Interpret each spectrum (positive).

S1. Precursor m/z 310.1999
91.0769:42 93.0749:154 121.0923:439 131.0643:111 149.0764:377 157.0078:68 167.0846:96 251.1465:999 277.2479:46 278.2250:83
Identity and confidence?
Ion formula probably C15H29NNaO4+. This ion alone may not settle the call. Much of the strong signal is not assigned to this ion. It comes off at 625 s.

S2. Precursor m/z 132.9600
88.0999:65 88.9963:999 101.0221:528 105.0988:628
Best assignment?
Likely inorganic or metal-containing ion. A better scan would help confirm this. It comes off at 624 s.

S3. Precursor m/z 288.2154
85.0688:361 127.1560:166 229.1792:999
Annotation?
Ion formula probably C15H30NO4+. A better scan would help confirm this. It comes off at 624 s.
Peak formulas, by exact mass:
  229.1792: C13H25O3+

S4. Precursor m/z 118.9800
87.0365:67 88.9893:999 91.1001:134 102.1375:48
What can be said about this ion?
Likely inorganic or metal-containing ion. A better scan would help confirm this. It comes off at 624 s.

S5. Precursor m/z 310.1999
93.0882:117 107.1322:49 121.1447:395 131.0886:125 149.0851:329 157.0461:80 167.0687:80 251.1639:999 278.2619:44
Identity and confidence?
Likely formula C15H29NO4 ([M+Na]+, ion C15H29NNaO4+). This ion alone may not settle the call. It comes off at 623 s.
Peak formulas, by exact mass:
  157.0461: C5H10NaO4+

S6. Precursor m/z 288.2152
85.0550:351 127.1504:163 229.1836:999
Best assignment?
Ion formula probably C15H30NO4+. A better scan would help confirm this. Much of the strong signal is not assigned to this ion. It comes off at 627 s.

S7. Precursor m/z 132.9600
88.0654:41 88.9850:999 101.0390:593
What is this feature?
Likely inorganic or metal-containing ion. A better scan would help confirm this. It comes off at 626 s.

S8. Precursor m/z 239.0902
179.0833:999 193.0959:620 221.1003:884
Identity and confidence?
Ion formula probably C12H15O5+. A better scan would help confirm this. Much of the strong signal is not assigned to this ion. It comes off at 625 s.

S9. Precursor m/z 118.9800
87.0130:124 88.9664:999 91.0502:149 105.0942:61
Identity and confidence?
Likely inorganic or metal-containing ion. A better scan would help confirm this. It comes off at 627 s.

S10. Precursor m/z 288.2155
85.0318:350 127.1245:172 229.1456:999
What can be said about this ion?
Ion formula probably C15H30NO4+. A better scan would help confirm this. It comes off at 623 s.
Peak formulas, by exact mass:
  229.1456: C12H21O4+

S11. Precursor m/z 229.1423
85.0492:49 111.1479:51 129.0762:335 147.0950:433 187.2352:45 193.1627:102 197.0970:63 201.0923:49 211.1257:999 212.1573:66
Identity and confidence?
Ion formula probably C12H21O4+. A better scan would help confirm this. Much of the strong signal is not assigned to this ion. It comes off at 626 s.

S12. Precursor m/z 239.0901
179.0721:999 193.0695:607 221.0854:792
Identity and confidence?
Ion formula probably C12H15O5+. A better scan would help confirm this. Much of the strong signal is not assigned to this ion. It comes off at 623 s.

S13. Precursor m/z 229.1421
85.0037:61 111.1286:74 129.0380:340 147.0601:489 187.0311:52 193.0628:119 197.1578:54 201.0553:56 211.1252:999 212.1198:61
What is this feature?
Ion formula probably C12H21O4+. A better scan would help confirm this. Much of the strong signal is not assigned to this ion. It comes off at 627 s.

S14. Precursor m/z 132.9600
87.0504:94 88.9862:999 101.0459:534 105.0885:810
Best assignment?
Likely inorganic or metal-containing ion. A better scan would help confirm this. It comes off at 627 s.

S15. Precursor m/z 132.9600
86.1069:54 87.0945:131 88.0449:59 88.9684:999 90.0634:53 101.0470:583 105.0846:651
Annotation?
Likely inorganic or metal-containing ion. A better scan would help confirm this. It comes off at 622 s.

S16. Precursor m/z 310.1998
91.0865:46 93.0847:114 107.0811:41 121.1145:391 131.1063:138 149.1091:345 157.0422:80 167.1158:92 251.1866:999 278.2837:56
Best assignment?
Ion formula probably C15H29NNaO4+. This ion alone may not settle the call. It comes off at 623 s.
Peak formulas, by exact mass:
  131.1063: C7H15O2+

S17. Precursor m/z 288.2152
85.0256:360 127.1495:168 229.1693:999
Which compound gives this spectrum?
Ion formula probably C15H30NO4+. A better scan would help confirm this. It comes off at 628 s.
Peak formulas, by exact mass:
  127.1495: C9H19+

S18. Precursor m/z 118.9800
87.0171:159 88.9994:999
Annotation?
Likely inorganic or metal-containing ion. A better scan would help confirm this. It comes off at 628 s.

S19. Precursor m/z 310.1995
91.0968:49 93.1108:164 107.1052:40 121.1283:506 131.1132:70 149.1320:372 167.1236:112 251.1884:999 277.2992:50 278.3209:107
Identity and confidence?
Ion formula probably C15H29NNaO4+. This ion alone may not settle the call. It comes off at 627 s.
Peak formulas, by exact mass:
  149.1320: C11H17+

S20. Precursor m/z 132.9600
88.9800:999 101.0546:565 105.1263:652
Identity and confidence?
Likely inorganic or metal-containing ion. A better scan would help confirm this. It comes off at 625 s.

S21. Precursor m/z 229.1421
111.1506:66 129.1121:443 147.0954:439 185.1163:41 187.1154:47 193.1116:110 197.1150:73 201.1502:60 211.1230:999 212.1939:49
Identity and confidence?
Ion formula C12H21O4+; adduct and structure open. A better scan would help confirm this. Much of the strong signal is not assigned to this ion. It comes off at 628 s.

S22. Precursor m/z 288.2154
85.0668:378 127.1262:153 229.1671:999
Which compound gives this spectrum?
Ion formula probably C15H30NO4+. A better scan would help confirm this. It comes off at 626 s.

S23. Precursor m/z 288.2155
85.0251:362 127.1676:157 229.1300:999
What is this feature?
Ion formula probably C15H30NO4+. A better scan would help confirm this. It comes off at 625 s.

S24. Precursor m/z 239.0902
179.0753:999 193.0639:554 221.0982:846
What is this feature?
Ion formula probably C12H15O5+. A better scan would help confirm this. Much of the strong signal is not assigned to this ion. It comes off at 626 s.

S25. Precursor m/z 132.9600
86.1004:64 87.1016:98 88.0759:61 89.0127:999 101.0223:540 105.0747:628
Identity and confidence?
Likely inorganic or metal-containing ion. A better scan would help confirm this. It comes off at 623 s.

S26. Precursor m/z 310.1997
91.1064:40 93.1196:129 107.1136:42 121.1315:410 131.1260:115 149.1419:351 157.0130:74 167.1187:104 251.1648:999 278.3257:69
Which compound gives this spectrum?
Ion formula probably C15H29NNaO4+. This ion alone may not settle the call. Much of the strong signal is not assigned to this ion. It comes off at 624 s.

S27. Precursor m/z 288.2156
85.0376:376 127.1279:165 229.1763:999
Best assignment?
Ion formula probably C15H30NO4+. A better scan would help confirm this. Much of the strong signal is not assigned to this ion. It comes off at 622 s.

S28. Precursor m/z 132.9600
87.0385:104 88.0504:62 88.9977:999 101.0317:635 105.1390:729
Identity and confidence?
Likely inorganic or metal-containing ion. A better scan would help confirm this. It comes off at 628 s.

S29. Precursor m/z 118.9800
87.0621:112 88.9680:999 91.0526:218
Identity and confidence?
Likely inorganic or metal-containing ion. A better scan would help confirm this. It comes off at 623 s.

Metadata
Organism or sample type: Homo sapiens
MS platform: LTQ Orbitrap Velos (Thermo Scientific)
Run details: material: maternal plasma
Data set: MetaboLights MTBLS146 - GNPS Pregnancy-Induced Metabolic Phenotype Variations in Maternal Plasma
